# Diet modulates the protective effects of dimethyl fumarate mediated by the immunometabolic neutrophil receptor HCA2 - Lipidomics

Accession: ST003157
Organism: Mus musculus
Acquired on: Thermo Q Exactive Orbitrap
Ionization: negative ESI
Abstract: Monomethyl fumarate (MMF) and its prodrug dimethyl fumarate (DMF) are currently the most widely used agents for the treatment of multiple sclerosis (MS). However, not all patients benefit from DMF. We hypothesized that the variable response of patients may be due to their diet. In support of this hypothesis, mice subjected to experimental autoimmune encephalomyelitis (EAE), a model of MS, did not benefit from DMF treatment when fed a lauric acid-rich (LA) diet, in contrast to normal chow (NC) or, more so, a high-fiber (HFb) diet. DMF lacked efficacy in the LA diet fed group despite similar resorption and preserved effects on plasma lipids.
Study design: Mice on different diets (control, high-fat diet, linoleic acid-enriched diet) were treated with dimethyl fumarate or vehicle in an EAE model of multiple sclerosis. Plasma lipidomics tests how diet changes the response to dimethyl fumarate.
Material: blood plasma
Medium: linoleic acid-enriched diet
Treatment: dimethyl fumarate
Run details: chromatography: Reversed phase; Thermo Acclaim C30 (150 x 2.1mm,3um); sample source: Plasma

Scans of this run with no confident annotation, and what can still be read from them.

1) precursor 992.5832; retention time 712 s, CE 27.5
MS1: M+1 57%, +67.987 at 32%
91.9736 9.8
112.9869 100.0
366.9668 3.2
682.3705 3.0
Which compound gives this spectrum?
Best ion formula, uncertain: C51H88NNaO14P-. Another ion of the same compound would help confirm this. Estimated probability 0.59.
Peak assignments: 112.9869: C2H2NaO4-

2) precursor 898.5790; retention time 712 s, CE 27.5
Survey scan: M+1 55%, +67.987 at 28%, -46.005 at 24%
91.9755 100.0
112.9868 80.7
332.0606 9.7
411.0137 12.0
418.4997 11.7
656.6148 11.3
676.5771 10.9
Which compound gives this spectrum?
Best ion formula, uncertain: C46H86NNaO12P-. Another ion of the same compound would help confirm this. Estimated probability 0.71.
Peak assignments: 112.9868: C2H2NaO4-

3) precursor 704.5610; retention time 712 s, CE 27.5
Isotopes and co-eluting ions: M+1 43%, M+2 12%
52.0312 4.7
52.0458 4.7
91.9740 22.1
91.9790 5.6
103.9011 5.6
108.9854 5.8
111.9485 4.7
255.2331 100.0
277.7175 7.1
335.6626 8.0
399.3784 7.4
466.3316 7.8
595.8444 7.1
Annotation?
Ion C39H79NO7P-, likely [M-H]- of C39H80NO7P; structure open. Class: Glycerophospholipids. Estimated probability 0.79.
Ranked candidates for C39H80NO7P [M-H]-: 6% CCCCCCCCCCCCCCCCOCC(COP(=O)(O)OCCN(C)C)OC(=O)CCCCCCCCCCCCCCC (in silico); 94% something else
Peak assignments: 255.2331: C16H31O2-; 466.3316: C23H49NO6P-

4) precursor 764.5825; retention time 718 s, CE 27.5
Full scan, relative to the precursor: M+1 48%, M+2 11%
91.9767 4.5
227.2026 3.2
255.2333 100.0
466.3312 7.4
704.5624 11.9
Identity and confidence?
Ion C41H83NO9P-, likely [M+HCOO]- of C40H82NO7P; structure open. Class: Glycerophospholipids. Estimated probability 0.98.
Peak assignments: 255.2333: C16H31O2-; 466.3312: C23H49NO6P-; 704.5624: C39H79NO7P-

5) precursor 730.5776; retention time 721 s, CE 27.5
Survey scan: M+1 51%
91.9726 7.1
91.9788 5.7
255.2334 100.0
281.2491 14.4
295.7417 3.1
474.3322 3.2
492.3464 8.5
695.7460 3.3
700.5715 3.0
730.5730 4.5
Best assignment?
Ion C41H81NO7P-, likely [M-H]- of C41H82NO7P; structure open. Class: Glycerophospholipids. Estimated probability 0.92.
Peak assignments: 255.2334: C16H31O2-; 281.2491: C18H33O2-; 492.3464: C25H51NO6P-; 730.5730: precursor

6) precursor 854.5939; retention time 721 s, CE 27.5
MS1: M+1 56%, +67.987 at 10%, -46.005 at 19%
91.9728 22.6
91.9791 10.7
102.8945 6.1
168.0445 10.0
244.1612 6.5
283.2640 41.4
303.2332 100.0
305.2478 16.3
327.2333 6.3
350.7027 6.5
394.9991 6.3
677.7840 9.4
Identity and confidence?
The ion is C47H85NO10P-. Class: Glycerophospholipids. A better scan would help confirm this. Estimated probability 0.98.
Peak assignments: 283.2640: C18H35O2-; 303.2332: C20H31O2-; 305.2478: C20H33O2-

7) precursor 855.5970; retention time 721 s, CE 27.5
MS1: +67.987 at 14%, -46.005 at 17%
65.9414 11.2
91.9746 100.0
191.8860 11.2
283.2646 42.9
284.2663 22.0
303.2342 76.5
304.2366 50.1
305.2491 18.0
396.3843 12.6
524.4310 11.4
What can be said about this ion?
Best ion formula, uncertain: C47H85NO10P-. What was isolated is the M+1 isotope of that ion. Estimated probability 0.78.

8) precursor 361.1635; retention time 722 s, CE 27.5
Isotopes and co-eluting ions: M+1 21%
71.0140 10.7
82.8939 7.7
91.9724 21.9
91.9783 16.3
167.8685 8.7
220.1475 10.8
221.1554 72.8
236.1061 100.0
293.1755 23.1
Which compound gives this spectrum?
Losses from the precursor: C2H8NO4P to 220.1475. By mass alone: 71.0140 C3H3O2-. No confident formula. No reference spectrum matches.
